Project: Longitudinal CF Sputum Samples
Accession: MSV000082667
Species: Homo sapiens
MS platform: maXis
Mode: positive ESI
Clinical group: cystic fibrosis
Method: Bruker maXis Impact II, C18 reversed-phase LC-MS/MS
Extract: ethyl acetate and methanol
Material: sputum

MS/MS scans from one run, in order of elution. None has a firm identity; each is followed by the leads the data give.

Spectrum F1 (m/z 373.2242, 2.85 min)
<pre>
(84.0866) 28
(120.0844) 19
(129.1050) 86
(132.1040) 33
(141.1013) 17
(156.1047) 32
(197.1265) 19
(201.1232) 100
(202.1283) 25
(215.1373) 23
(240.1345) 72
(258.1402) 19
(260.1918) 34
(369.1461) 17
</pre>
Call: No confident formula. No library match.

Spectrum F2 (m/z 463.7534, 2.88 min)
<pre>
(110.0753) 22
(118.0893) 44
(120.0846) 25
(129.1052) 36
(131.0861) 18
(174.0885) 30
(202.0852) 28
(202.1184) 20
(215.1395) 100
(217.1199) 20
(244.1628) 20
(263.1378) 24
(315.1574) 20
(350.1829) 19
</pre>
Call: By mass alone: 131.0861 C10H11+. No confident formula. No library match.

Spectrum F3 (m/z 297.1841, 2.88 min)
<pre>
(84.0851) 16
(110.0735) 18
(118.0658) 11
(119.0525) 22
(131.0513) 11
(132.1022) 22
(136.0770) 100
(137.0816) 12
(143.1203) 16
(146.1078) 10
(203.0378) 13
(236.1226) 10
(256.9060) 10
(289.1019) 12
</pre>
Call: By mass alone: 132.1022 C6H14NO2+, 118.0658 C8H8N+. No confident formula. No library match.

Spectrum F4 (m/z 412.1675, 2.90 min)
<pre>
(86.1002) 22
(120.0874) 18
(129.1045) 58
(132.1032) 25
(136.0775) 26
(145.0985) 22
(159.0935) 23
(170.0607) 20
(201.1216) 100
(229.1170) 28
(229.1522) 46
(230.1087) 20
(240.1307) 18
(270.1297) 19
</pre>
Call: No confident formula. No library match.

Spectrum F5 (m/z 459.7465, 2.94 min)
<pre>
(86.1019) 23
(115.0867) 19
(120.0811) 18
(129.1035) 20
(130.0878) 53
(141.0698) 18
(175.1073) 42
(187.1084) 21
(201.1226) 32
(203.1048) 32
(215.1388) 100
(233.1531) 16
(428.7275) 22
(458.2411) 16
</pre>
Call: By mass alone: 141.0698 C11H9+, 120.0811 C8H10N+, 115.0867 C5H11N2O+. Possible markers: 120.0811 (phenylalanine immonium). No confident formula. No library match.

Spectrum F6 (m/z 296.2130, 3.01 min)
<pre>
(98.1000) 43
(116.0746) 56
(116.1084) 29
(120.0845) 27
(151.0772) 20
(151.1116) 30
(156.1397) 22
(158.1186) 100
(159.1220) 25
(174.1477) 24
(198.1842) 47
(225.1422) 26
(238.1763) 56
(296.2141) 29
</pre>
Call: No confident formula. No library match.

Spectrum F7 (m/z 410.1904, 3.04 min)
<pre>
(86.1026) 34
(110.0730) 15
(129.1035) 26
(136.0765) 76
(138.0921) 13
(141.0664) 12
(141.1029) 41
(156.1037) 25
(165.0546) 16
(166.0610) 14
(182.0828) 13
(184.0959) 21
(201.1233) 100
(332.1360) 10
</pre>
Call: Tentatively Asp-Leu-Tyr, CC(C)CC(NC(=O)C(N)CC(=O)O)C(=O)NC(Cc1ccc(O)cc1)C(=O)O or a related isomer (C19H27N3O7, [M+H]+). Class: Polypeptides.
Chance of each structure for C19H27N3O7 [M+H]+: Asp-Leu-Tyr, CC(C)CC(NC(=O)C(N)CC(=O)O)C(=O)NC(Cc1ccc(O)cc1)C(=O)O, p=8% | Asp-Ile-Tyr, CCC(C)C(NC(=O)C(N)CC(=O)O)C(=O)NC(Cc1ccc(O)cc1)C(=O)O, p=6% | something else, p=86%
Peak assignments: 201.1233 C9H17N2O3+ | 184.0959 C9H14NO3+ | 166.0610 C7H8N3O2+ | 165.0546 C9H9O3+ | 141.1029 C7H13N2O+ | 141.0664 C6H9N2O2+ | 138.0921 C8H12NO+ | 136.0765 C8H10NO+

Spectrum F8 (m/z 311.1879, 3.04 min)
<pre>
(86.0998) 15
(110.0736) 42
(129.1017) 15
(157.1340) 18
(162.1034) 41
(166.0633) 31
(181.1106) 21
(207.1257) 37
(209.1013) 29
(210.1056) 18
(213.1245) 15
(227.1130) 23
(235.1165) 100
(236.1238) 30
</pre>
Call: By mass alone: 157.1340 C8H17N2O+. No confident formula. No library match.

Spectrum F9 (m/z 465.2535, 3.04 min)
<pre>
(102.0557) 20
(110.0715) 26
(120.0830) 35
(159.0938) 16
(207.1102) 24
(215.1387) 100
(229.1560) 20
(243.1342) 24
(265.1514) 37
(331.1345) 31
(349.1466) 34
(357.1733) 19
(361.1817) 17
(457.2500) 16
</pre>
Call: By mass alone: 102.0557 C4H8NO2+. No confident formula. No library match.

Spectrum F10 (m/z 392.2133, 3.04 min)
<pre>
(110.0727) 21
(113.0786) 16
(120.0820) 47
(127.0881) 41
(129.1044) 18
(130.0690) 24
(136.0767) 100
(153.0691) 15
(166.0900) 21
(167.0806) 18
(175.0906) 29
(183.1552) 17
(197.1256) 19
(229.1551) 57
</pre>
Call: Tentative composition C20H30N3O5+. This scan alone may not settle the call.

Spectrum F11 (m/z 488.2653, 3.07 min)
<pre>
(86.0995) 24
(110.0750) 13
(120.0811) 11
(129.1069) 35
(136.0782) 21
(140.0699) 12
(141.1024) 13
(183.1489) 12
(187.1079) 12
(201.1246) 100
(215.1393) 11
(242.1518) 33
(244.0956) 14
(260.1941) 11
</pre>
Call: Tentative composition C21H38N5O8+. This scan alone may not settle the call.
Peak assignments: 260.1941 C12H26N3O3+ | 244.0956 C14H14NO3+ | 215.1393 C10H19N2O3+ | 187.1079 C8H15N2O3+ | 183.1489 C10H19N2O+ | 141.1024 C7H13N2O+ | 140.0699 C7H10NO2+ | 120.0811 C8H10N+

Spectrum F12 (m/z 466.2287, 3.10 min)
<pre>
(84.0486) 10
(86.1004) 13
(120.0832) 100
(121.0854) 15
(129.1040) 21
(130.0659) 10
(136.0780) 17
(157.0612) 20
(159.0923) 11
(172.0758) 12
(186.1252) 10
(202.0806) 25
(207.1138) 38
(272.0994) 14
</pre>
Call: Ion C21H32N5O7+, likely [M+H]+ of C21H31N5O7; structure open. Much of the strong signal is not assigned to this ion.

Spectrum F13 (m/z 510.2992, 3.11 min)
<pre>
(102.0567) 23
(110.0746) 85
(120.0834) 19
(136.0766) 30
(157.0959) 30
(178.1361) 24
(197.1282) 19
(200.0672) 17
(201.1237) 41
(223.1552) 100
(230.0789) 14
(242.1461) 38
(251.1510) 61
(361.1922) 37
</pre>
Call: Ion C23H40N7O6+, likely [M+H]+ of C23H39N7O6; structure open.
Peak assignments: 242.1461 C6H20N5O5+ | 201.1237 C9H17N2O3+ | 197.1282 C10H17N2O2+ | 157.0959 C7H13N2O2+ | 136.0766 C8H10NO+

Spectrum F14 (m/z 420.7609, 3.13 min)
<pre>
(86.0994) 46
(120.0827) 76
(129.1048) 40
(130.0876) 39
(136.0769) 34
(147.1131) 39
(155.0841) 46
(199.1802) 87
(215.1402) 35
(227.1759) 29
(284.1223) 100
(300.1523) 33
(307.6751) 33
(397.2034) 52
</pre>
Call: No confident formula. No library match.

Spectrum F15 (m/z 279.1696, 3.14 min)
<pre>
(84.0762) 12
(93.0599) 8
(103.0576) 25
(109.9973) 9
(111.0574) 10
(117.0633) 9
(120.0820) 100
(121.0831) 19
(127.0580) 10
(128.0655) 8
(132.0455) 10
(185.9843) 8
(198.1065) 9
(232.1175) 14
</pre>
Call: Ion C15H23N2O3+, likely [M+H]+ of C15H22N2O3; structure open.

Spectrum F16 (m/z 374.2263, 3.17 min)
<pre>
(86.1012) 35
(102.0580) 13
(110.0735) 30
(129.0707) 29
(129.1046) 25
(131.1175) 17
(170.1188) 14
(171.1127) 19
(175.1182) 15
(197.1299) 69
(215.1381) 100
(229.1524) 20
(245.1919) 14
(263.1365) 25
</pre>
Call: Tentative composition C17H32N3O6+. This scan alone may not settle the call.
Chance of each structure for C17H31N3O6 [M+H]+: Glu-Ile-Leu, CCC(C)C(NC(=O)C(N)CCC(=O)O)C(=O)NC(CC(C)C)C(=O)O, p=9% | Glu-Leu-Ile, CCC(C)C(NC(=O)C(CC(C)C)NC(=O)C(N)CCC(=O)O)C(=O)O, p=5% | Glu-Leu-Leu, CC(C)CC(NC(=O)C(CC(C)C)NC(=O)C(N)CCC(=O)O)C(=O)O, p=5% | something else, p=81%
Peak assignments: 263.1365 C14H19N2O3+ loss of C3H13NO3 | 229.1524 C11H21N2O3+ loss of C6H11NO3 | 215.1381 C10H19N2O3+ loss of C7H13NO3 | 171.1127 C8H15N2O2+ | 131.1175 C6H15N2O+ | 129.0707 C10H9+

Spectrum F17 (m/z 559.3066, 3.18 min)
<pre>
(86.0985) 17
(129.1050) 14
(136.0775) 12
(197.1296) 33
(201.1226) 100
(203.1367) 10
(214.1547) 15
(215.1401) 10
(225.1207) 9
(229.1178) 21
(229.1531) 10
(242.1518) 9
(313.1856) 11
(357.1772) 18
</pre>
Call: Tentative composition C24H43N6O9+.
Peak assignments: 357.1772 C15H25N4O6+ | 229.1531 C11H21N2O3+ | 215.1401 C10H19N2O3+ | 214.1547 C10H20N3O2+ | 201.1226 C9H17N2O3+

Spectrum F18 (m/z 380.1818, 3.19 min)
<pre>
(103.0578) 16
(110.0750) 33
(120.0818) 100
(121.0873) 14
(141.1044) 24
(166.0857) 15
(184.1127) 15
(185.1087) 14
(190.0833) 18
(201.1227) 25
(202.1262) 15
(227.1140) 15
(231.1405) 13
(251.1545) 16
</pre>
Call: Tentative composition C18H26N3O6+. This scan alone may not settle the call.

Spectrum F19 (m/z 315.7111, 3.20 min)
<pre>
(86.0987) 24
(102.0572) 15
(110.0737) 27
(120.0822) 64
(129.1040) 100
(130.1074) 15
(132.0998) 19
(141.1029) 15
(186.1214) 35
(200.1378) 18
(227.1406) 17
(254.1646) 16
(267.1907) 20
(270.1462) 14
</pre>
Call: No confident formula. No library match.

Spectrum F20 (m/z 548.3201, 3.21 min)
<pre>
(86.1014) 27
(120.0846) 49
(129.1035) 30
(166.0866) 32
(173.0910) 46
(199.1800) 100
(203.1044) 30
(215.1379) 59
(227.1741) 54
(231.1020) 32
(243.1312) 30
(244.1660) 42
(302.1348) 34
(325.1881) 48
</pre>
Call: No confident formula. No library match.

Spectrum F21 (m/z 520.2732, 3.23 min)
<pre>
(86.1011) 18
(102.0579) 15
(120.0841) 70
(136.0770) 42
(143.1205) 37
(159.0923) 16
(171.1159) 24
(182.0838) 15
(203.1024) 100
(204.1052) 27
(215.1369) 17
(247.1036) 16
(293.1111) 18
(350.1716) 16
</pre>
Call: Tentative composition C25H38N5O7+. This scan alone may not settle the call.
Peak assignments: 247.1036 C8H15N4O5+ | 203.1024 C8H15N2O4+ | 171.1159 C13H15+ | 159.0923 C10H11N2+

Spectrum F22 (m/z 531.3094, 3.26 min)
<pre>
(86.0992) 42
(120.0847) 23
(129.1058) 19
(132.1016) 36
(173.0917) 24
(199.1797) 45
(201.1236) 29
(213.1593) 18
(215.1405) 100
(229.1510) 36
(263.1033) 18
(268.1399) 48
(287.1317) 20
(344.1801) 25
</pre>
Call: Tentative composition C23H43N6O8+. The call may need more than this one scan.
Peak assignments: 344.1801 C15H26N3O6+ loss of C8H17N3O2 | 213.1593 C11H21N2O2+ | 201.1236 C9H17N2O3+ | 199.1797 C11H23N2O+ | 173.0917 C7H13N2O3+ | 132.1016 C6H14NO2+

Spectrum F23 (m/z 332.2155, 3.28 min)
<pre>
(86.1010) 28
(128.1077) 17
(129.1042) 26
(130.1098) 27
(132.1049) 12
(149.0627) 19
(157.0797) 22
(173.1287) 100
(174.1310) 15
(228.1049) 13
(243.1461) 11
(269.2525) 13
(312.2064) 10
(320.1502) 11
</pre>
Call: Tentative composition C15H30N3O5+. This scan alone may not settle the call. Much of the strong signal is not assigned to this ion.

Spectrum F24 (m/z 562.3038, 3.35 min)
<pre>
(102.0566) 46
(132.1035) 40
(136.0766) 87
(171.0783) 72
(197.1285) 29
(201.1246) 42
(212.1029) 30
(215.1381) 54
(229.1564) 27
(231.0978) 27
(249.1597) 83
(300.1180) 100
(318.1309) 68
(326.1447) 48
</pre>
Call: Tentative composition C24H44N5O10+. This scan alone may not settle the call.
Peak assignments: 300.1180 C12H18N3O6+ | 249.1597 C14H21N2O2+ | 231.0978 C9H15N2O5+ | 215.1381 C10H19N2O3+ | 212.1029 C9H14N3O3+ | 197.1285 C10H17N2O2+

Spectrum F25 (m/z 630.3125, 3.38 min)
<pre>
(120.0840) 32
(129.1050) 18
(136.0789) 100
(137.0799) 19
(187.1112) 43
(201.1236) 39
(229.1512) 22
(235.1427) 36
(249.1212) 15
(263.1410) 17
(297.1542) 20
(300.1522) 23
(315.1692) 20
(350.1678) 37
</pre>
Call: Tentative composition C31H44N5O9+. This scan alone may not settle the call.
Peak assignments: 315.1692 C18H23N2O3+ | 235.1427 C13H19N2O2+ | 201.1236 C9H17N2O3+ | 187.1112 C13H15O+

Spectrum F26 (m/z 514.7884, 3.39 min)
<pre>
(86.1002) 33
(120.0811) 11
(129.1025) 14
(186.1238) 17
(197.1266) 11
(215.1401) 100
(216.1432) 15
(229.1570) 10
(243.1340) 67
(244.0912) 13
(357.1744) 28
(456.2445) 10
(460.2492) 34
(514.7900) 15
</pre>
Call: By mass alone: 129.1025 C6H13N2O+, 120.0811 C8H10N+. No confident formula. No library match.

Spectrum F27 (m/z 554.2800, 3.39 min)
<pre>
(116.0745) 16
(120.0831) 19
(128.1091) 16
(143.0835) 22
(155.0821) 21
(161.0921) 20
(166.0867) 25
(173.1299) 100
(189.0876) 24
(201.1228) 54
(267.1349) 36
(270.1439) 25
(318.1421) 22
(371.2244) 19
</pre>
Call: Ion C25H40N5O9+, likely [M+H]+ of C25H39N5O9; structure open.
Peak assignments: 270.1439 C12H20N3O4+ | 267.1349 C13H19N2O4+ | 201.1228 C9H17N2O3+ | 189.0876 C7H13N2O4+ | 166.0867 C9H12NO2+ | 161.0921 C6H13N2O3+ | 155.0821 C7H11N2O2+

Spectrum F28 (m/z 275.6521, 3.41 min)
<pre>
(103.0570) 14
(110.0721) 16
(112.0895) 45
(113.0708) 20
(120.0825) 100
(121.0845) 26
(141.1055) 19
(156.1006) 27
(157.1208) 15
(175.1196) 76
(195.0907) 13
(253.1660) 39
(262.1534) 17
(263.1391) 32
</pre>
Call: No confident formula. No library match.

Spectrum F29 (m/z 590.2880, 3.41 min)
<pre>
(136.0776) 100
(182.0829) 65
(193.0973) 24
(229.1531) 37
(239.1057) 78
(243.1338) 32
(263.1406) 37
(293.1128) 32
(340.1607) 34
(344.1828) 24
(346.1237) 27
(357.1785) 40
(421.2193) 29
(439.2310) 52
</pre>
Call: No confident formula. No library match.
